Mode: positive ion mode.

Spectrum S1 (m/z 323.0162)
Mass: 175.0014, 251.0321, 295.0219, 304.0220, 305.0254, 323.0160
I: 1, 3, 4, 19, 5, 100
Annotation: Tentative composition C9H13N2O7P2+. This scan alone may not settle the call. Retention time: 159 s.

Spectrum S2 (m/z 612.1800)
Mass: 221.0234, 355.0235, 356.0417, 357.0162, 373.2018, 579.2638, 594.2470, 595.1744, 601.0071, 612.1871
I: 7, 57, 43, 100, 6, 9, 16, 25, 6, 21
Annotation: Reads as siloxane background ion. This scan alone may not settle the call. (p = 0.93). Retention time: 174 s.

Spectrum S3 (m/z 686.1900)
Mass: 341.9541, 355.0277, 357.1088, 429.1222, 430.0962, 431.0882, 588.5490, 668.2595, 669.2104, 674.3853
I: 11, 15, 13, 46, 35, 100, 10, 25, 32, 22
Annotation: Candidate ion formulas, none certain: C29H36NO18+ (score 0.22, explains 51%). Retention time: 165 s.

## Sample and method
Organism or sample type: Homo sapiens
Instrument: LTQ Orbitrap Velos
Preparation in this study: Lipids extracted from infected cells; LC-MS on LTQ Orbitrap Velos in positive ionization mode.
Dose: MOI 5
Time: 60 h post-infection
Strain: 2B4
Method: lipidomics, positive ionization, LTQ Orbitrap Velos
Material: cells
Treatment: icSARS-CoV delta ORF6 mutant infection
Study: Lipidomics charactarization of SARS infected 2B4 cells positive ionization
